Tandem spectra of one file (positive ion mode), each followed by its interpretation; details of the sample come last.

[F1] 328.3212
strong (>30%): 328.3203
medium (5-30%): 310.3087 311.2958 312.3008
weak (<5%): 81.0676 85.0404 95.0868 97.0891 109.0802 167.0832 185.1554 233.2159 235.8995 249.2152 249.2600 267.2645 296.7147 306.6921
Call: Composition C20H42NO2+; not identified further. Observed at 6.7 min.

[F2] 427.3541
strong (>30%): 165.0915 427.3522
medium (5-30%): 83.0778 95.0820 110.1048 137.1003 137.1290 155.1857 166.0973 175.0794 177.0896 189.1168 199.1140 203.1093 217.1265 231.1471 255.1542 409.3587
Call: Ion formula probably C29H47O2+. This scan alone may not settle the call. Observed at 6.7 min.

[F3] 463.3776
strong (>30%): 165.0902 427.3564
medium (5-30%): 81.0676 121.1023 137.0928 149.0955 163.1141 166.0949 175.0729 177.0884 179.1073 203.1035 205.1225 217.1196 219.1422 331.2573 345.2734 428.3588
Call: Composition C29H51O4+; not identified further. This scan alone may not settle the call. (p = 0.92). Observed at 6.7 min.
Possible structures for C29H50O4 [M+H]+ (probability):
- Alpha-Tocospiro A, CC(=O)C1(O)C(C)=C(C)C(=O)C12CCC(C)(CCCC(C)CCCC(C)CCCC(C)C)O2, p=0.12
- Cc1c(C)c2c(c(C)c1O)CCC(C)(CCCC(C)CC(O)CC(C)CCCC(C)(C)O)O2, p=0.03
- CC1=C(C)C(=O)C(CCC(C)(O)CCCC(C)CCCC(C)CCCC(C)CO)=C(C)C1=O, p=0.03
- something else, p=0.82
Annotated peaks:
- 149.0955: C10H13O+
- 165.0902: C10H13O2+
- 205.1225: C13H17O2+
- 427.3564: C29H47O2+ (loss of 2 H2O)

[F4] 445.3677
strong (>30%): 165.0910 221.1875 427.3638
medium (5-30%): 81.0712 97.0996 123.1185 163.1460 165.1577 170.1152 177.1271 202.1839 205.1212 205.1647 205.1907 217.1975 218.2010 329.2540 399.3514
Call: Ion formula probably C29H49O3+. Some main peaks are unassigned, so the spectrum may be mixed. Observed at 6.7 min.

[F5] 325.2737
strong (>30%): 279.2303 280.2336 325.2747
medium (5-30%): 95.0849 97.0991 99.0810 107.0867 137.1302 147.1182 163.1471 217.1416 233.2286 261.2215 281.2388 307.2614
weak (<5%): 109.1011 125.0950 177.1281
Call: Tentatively the lipid FA 18:2;O ethyl ester (C20H36O3, [M+H]+). (p = 0.53). Observed at 6.8 min.
Annotated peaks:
- 95.0849: C7H11+
- 99.0810: C6H11O+
- 109.1011: C8H13+
- 125.0950: C8H13O+
- 163.1471: C12H19+ (loss of C8H18O3)
- 261.2215: C18H29O+ (loss of C2H8O2)
- 279.2303: C18H31O2+ (loss of C2H6O)
- 307.2614: C20H35O2+ (loss of H2O)
- 325.2747: precursor

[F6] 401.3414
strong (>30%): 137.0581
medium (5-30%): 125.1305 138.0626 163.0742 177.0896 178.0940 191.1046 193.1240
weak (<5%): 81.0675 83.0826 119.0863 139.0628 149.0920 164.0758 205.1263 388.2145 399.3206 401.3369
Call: Composition C27H45O2+; not identified further. This scan alone may not settle the call. Some main peaks are unassigned, so the spectrum may be mixed. Observed at 6.9 min.

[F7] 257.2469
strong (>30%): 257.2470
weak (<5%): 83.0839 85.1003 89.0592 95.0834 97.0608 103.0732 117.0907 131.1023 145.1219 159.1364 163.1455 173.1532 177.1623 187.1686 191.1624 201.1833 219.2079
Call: Composition C16H33O2+; not identified further. Observed at 6.9 min.

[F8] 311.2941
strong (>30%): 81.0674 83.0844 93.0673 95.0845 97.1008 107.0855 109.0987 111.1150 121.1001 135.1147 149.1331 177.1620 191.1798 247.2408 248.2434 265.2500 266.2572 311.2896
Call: C20H39O2+; most likely C20H38O2 as [M+H]+. No structure assigned. Observed at 6.9 min.

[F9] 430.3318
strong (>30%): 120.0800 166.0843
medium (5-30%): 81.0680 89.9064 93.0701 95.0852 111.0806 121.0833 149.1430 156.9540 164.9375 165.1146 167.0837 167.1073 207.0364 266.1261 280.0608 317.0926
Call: Composition C27H44NO3+; not identified further. This scan alone may not settle the call. (p = 0.97). Observed at 7.0 min.
Annotated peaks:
- 93.0701: C7H9+
- 95.0852: C7H11+
- 111.0806: C7H11O+
- 120.0800: C8H10N+
- 165.1146: C10H15NO+•

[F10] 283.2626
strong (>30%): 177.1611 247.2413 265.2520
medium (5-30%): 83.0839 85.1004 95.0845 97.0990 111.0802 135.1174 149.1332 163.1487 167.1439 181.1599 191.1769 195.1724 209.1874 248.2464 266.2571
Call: Composition C18H35O2+; not identified further. Possibly formed in the source. Observed at 7.0 min.

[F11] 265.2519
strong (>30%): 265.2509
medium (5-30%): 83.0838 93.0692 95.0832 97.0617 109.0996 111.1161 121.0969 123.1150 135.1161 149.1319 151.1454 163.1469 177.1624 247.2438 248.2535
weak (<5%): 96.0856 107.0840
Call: Composition C18H33O+; not identified further. This scan alone may not settle the call. Observed at 7.0 min.

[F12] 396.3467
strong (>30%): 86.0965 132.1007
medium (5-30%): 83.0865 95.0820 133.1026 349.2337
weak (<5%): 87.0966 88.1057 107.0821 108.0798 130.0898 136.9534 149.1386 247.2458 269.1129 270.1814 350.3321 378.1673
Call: Tentatively the lipid FA 18:1 amide of leucine (C24H45NO3, [M+H]+). This scan alone may not settle the call. (p = 0.69). Observed at 7.0 min.
Annotated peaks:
- 86.0965: C5H12N+
- 132.1007: C6H14NO2+

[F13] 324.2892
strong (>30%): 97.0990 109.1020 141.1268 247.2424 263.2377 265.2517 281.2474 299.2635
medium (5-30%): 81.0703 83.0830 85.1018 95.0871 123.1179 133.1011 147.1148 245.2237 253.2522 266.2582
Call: Ion formula probably C20H38NO2+. Observed at 7.0 min.

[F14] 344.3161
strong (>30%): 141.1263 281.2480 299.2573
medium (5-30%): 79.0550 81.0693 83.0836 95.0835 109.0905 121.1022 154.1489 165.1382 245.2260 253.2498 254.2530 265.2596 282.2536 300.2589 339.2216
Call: C20H42NO3+; most likely C20H38O3 as [M+NH4]+. No structure assigned. (p = 0.82). Observed at 7.1 min.
Possible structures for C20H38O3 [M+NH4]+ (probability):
- ethyl 10-oxooctadecanoate, CCCCCCCCC(=O)CCCCCCCCC(=O)OCC, p=0.05
- ethyl 7-oxooctadecanoate, CCCCCCCCCCCC(=O)CCCCCC(=O)OCC, p=0.03
- ethyl 8-oxooctadecanoate, CCCCCCCCCCC(=O)CCCCCCC(=O)OCC, p=0.03
- something else, p=0.89
Annotated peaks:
- 81.0693: C6H9+
- 141.1263: C9H17O+
- 245.2260: C18H29+ (loss of C2H13NO3)
- 281.2480: C18H33O2+ (loss of C2H9NO)
- 299.2573: C18H35O3+ (loss of C2H7N)

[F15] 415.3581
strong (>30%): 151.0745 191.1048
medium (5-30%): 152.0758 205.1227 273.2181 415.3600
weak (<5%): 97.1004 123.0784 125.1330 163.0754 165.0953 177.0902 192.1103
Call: Ion formula probably C28H47O2+. Class: Prenol lipids. (p = 0.87). Observed at 7.2 min.
Possible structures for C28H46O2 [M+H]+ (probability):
- CC(C)=CCCC(C)CCCC(C)CCCC1(C)CCc2cc(O)c(C)c(C)c2O1, p=0.28
- CC(C)=CCCC(C)CCCC(C)CCCC1(C)CCc2c(C)c(O)cc(C)c2O1, p=0.13
- something else, p=0.59
Annotated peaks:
- 151.0745: C9H11O2+
- 191.1048: C12H15O2+
- 205.1227: C13H17O2+
- 415.3600: precursor

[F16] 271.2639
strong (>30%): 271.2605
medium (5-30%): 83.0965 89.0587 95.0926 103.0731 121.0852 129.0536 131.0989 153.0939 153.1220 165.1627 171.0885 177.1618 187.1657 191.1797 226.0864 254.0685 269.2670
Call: Ion formula probably C17H35O2+. This scan alone may not settle the call. Observed at 7.2 min.

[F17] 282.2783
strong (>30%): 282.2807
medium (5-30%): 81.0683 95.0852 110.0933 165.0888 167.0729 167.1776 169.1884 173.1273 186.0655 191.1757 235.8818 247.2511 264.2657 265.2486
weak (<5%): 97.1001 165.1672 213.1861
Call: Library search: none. Formula: undetermined. Fragments with one fitting formula: 97.1001 C7H13+, 95.0852 C7H11+. Observed at 7.4 min.

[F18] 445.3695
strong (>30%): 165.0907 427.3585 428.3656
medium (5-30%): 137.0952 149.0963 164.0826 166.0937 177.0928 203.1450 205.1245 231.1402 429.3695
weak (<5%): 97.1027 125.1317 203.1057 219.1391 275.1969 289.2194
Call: C29H49O3+; most likely C29H48O3 as [M+H]+. No structure assigned. Class: Prenol lipids. (p = 0.85). Observed at 7.5 min.
Possible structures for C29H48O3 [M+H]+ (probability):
- Cc1c(C)c2c(c(C)c1O)CC(=O)C(C)(CCCC(C)CCCC(C)CCCC(C)C)O2, p=0.04
- Cc1c(C)c2c(c(C)c1O)CCC(C)(CCCC(C)CCCC(C)CCCC(C)C=O)O2 (in silico), p=0.03
- Cc1c(C)c2c(c(C)c1O)CCC(C)(CCCC(C)CCCC(C)CCCC1(C)CO1)O2 (in silico), p=0.03
- something else, p=0.90
Annotated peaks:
- 137.0952: C9H13O+
- 149.0963: C10H13O+
- 165.0907: C10H13O2+
- 203.1057: C13H15O2+
- 428.3656: C29H48O2+•

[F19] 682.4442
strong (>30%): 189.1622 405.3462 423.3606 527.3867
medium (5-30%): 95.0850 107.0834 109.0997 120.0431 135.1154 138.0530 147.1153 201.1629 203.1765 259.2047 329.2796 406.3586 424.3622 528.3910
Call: [M+H]+ of C44H59NO5; a weak lead is 7-Epizucchini factor A, CC1(COC(=O)c2ccccc2)CCC2(C)CCC3(C)C4=C(CCC3(C)C2C1)C1(C)CCC(OC(=O)c2ccc(N)cc2)C(C)(C)C1CC4O or something close to it. (p = 0.51). Observed at 7.6 min.
Possible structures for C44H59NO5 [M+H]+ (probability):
- 7-Epizucchini factor A, CC1(COC(=O)c2ccccc2)CCC2(C)CCC3(C)C4=C(CCC3(C)C2C1)C1(C)CCC(OC(=O)c2ccc(N)cc2)C(C)(C)C1CC4O, p=0.42
- something else, p=0.58
Annotated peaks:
- 95.0850: C7H11+
- 120.0431: C7H6NO+
- 135.1154: C10H15+
- 147.1153: C11H15+
- 189.1622: C14H21+
- 201.1629: C15H21+
- 259.2047: C18H27O+
- 406.3586: C30H46+•
- 423.3606: C30H47O+
- 527.3867: C37H51O2+ (loss of C7H9NO3)

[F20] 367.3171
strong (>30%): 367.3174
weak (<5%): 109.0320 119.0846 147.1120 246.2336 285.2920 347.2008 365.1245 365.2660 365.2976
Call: Composition C21H44NaO3+; not identified further. This ion alone may not settle the call. Observed at 7.6 min.

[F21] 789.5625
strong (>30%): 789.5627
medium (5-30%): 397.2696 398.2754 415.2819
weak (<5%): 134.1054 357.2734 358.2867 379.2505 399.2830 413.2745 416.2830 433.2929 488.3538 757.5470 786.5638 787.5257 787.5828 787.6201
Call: Likely CC(CCC(=O)O)C1CCC2C3C(O)CC4CC(OC(=O)CCC(C)C5CCC6C7CCC8CC(O)CCC8(C)C7CC(O)C56C)CCC4(C)C3CCC12C or a close isomer (C48H78O7, [M+Na]+). (p = 0.79). Observed at 7.6 min.
Possible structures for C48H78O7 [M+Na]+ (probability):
- CC(CCC(=O)O)C1CCC2C3C(O)CC4CC(OC(=O)CCC(C)C5CCC6C7CCC8CC(O)CCC8(C)C7CC(O)C56C)CCC4(C)C3CCC12C, p=0.17
- CC(CCC(=O)OC1CCC2(C)C(CCC3C2CC(O)C2(C)C(C(C)CCC(=O)O)CCC32)C1)C1CCC2C3CCC4CC(O)CCC4(C)C3CC(O)C12C, p=0.10
- CC(CCC(=O)OC1CCC2(C)C(C1)CC(O)C1C2CCC2(C)C(C(C)CCC(=O)O)CCC12)C1CCC2C3C(O)CC4CC(O)CCC4(C)C3CCC12C, p=0.07
- CC(CCC(=O)OC1CC2CC(O)CCC2(C)C2CCC3(C)C(C(C)CCC(=O)O)CCC3C12)C1CCC2C3C(O)CC4CC(O)CCC4(C)C3CCC12C, p=0.04
- CC(CCC(=O)OC1CCC2(C)C(CCC3C2CC(O)C2(C)C(C(C)CCC(=O)O)CCC32)C1)C1CCC2C3C(O)CC4CC(O)CCC4(C)C3CCC12C, p=0.03
- something else, p=0.59
Annotated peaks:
- 357.2734: C22H38NaO2+
- 397.2696: C24H38NaO3+
- 399.2830: C24H40NaO3+
- 789.5627: precursor

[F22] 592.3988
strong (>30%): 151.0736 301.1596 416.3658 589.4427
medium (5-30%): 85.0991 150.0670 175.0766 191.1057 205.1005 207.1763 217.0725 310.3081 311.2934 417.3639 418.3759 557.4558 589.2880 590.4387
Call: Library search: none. Formula: undetermined. Losses from the precursor: C6H8O6 to 416.3658. Observed at 7.6 min.

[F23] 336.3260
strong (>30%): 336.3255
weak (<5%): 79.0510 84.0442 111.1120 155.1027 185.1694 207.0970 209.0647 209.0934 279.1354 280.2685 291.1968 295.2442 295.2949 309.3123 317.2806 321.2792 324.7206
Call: Ion formula probably C22H42NO+. Observed at 7.6 min.

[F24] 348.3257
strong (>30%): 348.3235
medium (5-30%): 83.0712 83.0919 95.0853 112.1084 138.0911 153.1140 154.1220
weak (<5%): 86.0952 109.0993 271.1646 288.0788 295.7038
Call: Ion formula probably C23H42NO+. (p = 0.89). Observed at 7.7 min.
Annotated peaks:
- 86.0952: C5H12N+
- 95.0853: C7H11+
- 138.0911: C8H12NO+
- 154.1220: C9H16NO+ (loss of C14H26)
- 348.3235: precursor

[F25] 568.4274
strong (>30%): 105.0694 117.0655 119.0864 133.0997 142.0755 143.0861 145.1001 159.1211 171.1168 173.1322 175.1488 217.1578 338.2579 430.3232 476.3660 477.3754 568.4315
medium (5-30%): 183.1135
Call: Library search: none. Formula: undetermined. Fragments with one fitting formula: 173.1322 C13H17+, 171.1168 C13H15+, 145.1001 C11H13+, 117.0655 C4H9N2O2+, 105.0694 C8H9+. Observed at 7.8 min.

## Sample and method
Organism or sample type: Homo sapiens
Mass spectrometer: maXis
Sample metadata: extract: methanol-water (1:1); method: reverse phase C18, ESI positive, maXis II; clinical group: healthy; material: feces
Study: twin study
Accession: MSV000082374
